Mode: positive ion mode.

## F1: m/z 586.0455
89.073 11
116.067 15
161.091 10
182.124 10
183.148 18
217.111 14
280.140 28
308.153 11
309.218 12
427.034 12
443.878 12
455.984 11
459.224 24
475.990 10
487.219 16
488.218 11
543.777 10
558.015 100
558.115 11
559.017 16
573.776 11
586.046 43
Precursor loses C2H4 to 558.015. Low-mass fragments fit 89.073 C3H9N2O+. Formula candidates: C15H23N3NaO16P2+, score 0.17. It comes off at 5.8 min.

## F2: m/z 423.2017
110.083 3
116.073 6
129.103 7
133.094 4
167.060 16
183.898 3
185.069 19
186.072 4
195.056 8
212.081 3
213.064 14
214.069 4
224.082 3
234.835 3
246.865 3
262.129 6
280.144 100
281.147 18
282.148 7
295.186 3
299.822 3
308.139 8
[M+H]+ of C23H26N4O4; a weak lead is CC(C)CC(NC(=O)c1cc2c(cn1)[nH]c1ccccc12)C(=O)N1CCCC1C(=O)O or something close to it. Likely class: Carboxylic acids and derivatives. It comes off at 5.8 min.
Possible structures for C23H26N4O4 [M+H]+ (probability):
CC(C)CC(NC(=O)c1cc2c(cn1)[nH]c1ccccc12)C(=O)N1CCCC1C(=O)O (64%)
CCC(C)C(NC(=O)c1cc2c(cn1)[nH]c1ccccc12)C(=O)N1CCCC1C(=O)O (6%)
none of these (30%)
Peak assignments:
116.073 C5H10NO2+
129.103 C6H13N2O+
167.060 C11H7N2+
185.069 C11H9N2O+
195.056 C12H7N2O+
280.144 C17H18N3O+
308.139 C18H18N3O2+

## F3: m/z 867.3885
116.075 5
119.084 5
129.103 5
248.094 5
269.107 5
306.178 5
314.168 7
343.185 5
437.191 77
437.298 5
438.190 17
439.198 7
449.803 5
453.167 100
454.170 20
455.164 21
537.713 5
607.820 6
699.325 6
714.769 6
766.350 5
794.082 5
Ion C46H52N8NaO8+, likely [2M+Na]+ of C23H26N4O4; structure open. Another ion of the same compound would help confirm this. It comes off at 5.9 min.
Peak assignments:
129.103 C6H13N2O+

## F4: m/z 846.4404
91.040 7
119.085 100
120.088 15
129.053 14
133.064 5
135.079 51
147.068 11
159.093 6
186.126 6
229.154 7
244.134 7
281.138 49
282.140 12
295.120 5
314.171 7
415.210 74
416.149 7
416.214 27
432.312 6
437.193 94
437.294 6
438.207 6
Best ion formula, uncertain: C48H64NO12+. Another ion of the same compound would help confirm this. It comes off at 5.9 min.
Peak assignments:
91.040 C3H7O3+
119.085 C9H11+
129.053 C6H9O3+
133.064 C9H9O+
135.079 C9H11O+
186.126 C13H16N+
244.134 C15H18NO2+
281.138 C15H21O5+
432.312 C26H42NO4+
438.207 C29H28NO3+

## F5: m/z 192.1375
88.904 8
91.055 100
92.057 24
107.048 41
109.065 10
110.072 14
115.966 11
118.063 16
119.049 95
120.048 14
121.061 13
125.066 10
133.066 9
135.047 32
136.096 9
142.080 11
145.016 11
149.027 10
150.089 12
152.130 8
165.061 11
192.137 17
Ion C12H18NO+, likely [M+H]+ of C12H17NO; structure open. This scan alone may not settle the call. It comes off at 5.9 min.
Possible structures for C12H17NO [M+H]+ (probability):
DEET, CCN(CC)C(=O)c1cccc(C)c1 (23%)
none of these (77%)
Peak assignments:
91.055 C7H7+
107.048 C7H7O+
109.065 C7H9O+
118.063 C8H8N+
119.049 C8H7O+
133.066 C9H9O+
192.137 precursor

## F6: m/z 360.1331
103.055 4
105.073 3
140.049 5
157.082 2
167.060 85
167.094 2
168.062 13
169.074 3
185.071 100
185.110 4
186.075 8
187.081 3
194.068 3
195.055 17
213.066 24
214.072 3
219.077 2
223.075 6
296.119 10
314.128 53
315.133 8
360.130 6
[M+H]+ of C21H17N3O3, probably O=C(NC(Cc1ccccc1)C(=O)O)c1nccc2c1[nH]c1ccccc12. Likely class: Carboxylic acids and derivatives. It comes off at 6.0 min.
Possible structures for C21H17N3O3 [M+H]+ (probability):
O=C(NC(Cc1ccccc1)C(=O)O)c1nccc2c1[nH]c1ccccc12 (73%)
O=C(NC(Cc1ccccc1)C(=O)O)c1cc2c(cn1)[nH]c1ccccc12 (6%)
none of these (21%)
Peak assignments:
140.049 C10H6N+
167.060 C11H7N2+ (piece *c1nccc2c1[nH]c1ccccc12)
185.071 C11H9N2O+
195.055 C12H7N2O+ (piece *C(=O)c1nccc2c1[nH]c1ccccc12)
213.066 C12H9N2O2+
223.075 C15H11O2+
296.119 C20H14N3+
314.128 C20H16N3O+

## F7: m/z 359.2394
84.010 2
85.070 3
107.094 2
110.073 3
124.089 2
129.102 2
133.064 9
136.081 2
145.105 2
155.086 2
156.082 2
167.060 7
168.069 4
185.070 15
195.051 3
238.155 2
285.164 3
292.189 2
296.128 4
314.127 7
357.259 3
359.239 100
Unassigned. It comes off at 6.0 min.

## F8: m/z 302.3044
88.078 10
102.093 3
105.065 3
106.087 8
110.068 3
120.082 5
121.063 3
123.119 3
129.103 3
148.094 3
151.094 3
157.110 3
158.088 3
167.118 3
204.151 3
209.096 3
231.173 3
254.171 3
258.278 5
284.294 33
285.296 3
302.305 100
Best ion formula, uncertain: C18H40NO2+. It comes off at 6.0 min.
Peak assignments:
102.093 C5H12NO+
106.087 C4H12NO2+
258.278 C16H36NO+
284.294 C18H38NO+
302.305 precursor

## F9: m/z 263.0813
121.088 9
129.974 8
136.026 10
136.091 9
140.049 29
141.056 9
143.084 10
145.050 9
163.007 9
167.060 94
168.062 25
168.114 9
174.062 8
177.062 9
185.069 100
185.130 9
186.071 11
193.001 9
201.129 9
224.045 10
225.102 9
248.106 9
Best ion formula, uncertain: C14H12N2NaO2+. This scan alone may not settle the call. It comes off at 6.0 min.

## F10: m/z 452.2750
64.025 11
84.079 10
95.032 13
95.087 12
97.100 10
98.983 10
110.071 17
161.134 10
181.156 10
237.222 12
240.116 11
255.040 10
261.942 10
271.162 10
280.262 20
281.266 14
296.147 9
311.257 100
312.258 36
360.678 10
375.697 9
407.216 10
Best ion formula, uncertain: C21H43NO7P+. It comes off at 6.1 min.
Peak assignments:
84.079 C5H10N+
95.087 C7H11+
97.100 C7H13+
98.983 H4O4P+
161.134 C12H17+
237.222 C16H29O+
280.262 C18H34NO+
311.257 C19H35O3+
407.216 C19H36O7P+

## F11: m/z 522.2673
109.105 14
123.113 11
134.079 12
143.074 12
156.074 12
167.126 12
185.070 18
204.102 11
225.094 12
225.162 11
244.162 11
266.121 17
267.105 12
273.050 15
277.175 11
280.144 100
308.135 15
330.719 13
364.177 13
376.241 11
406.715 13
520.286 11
Best ion formula, uncertain: C28H36N5O5+. This scan alone may not settle the call. It comes off at 6.1 min.
Peak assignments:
185.070 C11H9N2O+
204.102 C12H14NO2+
225.094 C15H13O2+
273.050 C13H9N2O5+
277.175 C12H25N2O5+
280.144 C17H18N3O+
308.135 C13H18N5O4+
376.241 C24H30N3O+

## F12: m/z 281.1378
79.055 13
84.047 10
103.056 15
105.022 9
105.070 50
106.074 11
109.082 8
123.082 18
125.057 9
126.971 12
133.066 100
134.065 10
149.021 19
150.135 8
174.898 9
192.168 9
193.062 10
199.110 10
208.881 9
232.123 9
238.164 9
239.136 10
Best ion formula, uncertain: C15H21O5+. It comes off at 6.2 min.
Peak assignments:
79.055 C6H7+
105.070 C8H9+
123.082 C8H11O+
133.066 C9H9O+
199.110 C14H15O+

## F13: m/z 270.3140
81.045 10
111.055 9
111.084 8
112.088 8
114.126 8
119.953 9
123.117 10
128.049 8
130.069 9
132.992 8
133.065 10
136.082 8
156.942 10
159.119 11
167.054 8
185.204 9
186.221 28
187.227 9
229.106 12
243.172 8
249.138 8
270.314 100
Best ion formula, uncertain: C18H40N+. It comes off at 6.2 min.

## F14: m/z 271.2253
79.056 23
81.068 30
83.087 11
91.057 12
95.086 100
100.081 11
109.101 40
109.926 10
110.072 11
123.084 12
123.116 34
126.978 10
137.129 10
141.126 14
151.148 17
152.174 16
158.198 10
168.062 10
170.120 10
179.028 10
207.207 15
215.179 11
Best ion formula, uncertain: C16H31O3+. This scan alone may not settle the call. It comes off at 6.4 min.
Peak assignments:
79.056 C6H7+
81.068 C6H9+
83.087 C6H11+
95.086 C7H11+
109.101 C8H13+
123.116 C9H15+
141.126 C9H17O+
151.148 C11H19+

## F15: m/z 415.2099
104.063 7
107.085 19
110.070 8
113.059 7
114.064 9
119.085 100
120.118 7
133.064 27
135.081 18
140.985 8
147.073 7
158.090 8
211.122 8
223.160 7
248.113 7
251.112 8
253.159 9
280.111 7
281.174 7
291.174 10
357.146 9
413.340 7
Composition C24H31O6+; not identified further. This scan alone may not settle the call. It comes off at 6.4 min.
Possible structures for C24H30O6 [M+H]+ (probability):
Dimethyldibenzylidene sorbitol, Cc1ccc(C2OC3COC(c4ccc(C)c(C)c4)OC3C(C(O)CO)O2)cc1C (7%)
CCc1ccc(C2OC3COC(c4ccc(CC)cc4)OC3C(C(O)CO)O2)cc1 (4%)
none of these (89%)
Peak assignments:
107.085 C8H11+
113.059 C6H9O2+
119.085 C9H11+
133.064 C9H9O+
135.081 C9H11O+
253.159 C18H21O+
281.174 C16H25O4+
291.174 C21H23O+

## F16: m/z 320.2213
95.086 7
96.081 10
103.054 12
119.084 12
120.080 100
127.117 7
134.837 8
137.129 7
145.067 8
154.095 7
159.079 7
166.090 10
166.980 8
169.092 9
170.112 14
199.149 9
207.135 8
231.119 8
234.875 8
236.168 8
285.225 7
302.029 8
Likely Phe-C10:0, CCCCCCCCCC(=O)NC(Cc1ccccc1)C(=O)O or a close isomer (C19H29NO3, [M+H]+). Likely class: Carboxylic acids and derivatives. It comes off at 6.5 min.
Possible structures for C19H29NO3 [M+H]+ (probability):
Phe-C10:0, CCCCCCCCCC(=O)NC(Cc1ccccc1)C(=O)O (43%)
2-(3,7-dimethyloctanoylamino)-3-phenylpropanoic acid, CC(C)CCCC(C)CC(=O)NC(Cc1ccccc1)C(=O)O (6%)
none of these (51%)
Peak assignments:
95.086 C7H11+
96.081 C6H10N+
103.054 C8H7+
120.080 C8H10N+
145.067 C10H9O+
159.079 C11H11O+
199.149 C15H19+

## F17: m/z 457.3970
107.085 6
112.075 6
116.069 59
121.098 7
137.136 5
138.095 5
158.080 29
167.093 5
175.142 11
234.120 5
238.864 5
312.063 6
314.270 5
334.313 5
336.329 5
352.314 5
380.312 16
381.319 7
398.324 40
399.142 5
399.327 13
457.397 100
Precursor loses C3H9N to 398.324. Low-mass fragments fit 116.069 C5H10NO2+. Formula candidates: C26H53N2O4+, score 0.12. It comes off at 6.5 min.

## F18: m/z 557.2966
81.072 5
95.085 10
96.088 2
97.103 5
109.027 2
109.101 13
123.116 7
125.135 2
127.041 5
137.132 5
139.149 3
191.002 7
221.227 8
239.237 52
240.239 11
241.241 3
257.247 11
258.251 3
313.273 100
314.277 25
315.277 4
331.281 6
Tentatively the lipid SQMG 16:0 (C25H48O11S, [M+H]+). It comes off at 6.5 min.
Peak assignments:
81.072 C6H9+
95.085 C7H11+
97.103 C7H13+
109.101 C8H13+
123.116 C9H15+
127.041 C6H7O3+
137.132 C10H17+
221.227 C16H29+
239.237 C16H31O+
257.247 C16H33O2+
313.273 C19H37O3+
331.281 C19H39O4+

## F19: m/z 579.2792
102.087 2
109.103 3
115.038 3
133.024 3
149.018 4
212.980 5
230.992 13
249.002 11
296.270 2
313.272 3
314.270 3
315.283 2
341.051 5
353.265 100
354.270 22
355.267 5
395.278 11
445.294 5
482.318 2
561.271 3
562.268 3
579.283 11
Likely the lipid SQMG 16:0 (C25H48O11S, [M+Na]+). It comes off at 6.5 min.

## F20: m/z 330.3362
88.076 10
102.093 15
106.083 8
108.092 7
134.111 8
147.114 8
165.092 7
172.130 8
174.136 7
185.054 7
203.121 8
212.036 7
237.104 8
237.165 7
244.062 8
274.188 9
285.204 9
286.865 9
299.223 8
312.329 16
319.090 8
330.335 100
Best ion formula, uncertain: C20H44NO2+. It comes off at 6.7 min.

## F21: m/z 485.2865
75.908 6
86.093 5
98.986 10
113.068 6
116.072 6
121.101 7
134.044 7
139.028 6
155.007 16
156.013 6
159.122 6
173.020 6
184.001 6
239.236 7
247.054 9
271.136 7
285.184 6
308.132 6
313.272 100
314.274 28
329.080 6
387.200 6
Likely the lipid LPG 16:0 (C22H45O9P, [M+H]+). It comes off at 6.7 min.
Peak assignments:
98.986 H4O4P+
121.101 C9H13+
173.020 C3H10O6P+
239.236 C16H31O+
285.184 C12H30O5P+
313.272 C19H37O3+

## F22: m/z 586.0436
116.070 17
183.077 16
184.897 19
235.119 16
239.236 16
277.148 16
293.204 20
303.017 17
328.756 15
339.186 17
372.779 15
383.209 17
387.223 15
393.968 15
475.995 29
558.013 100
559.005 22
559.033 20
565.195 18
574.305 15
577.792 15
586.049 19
Precursor loses HCN to 559.033, C2H4 to 558.013. Low-mass fragments fit 116.070 C5H10NO2+. It comes off at 6.8 min.

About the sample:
Source given for the study: environmental samples
Instrument: maXis
Preparation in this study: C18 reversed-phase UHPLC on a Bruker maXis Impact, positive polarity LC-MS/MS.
Setting: cave
Material: bacterial isolate
Project: Cave Bacteria Metabolic Profiling
Repository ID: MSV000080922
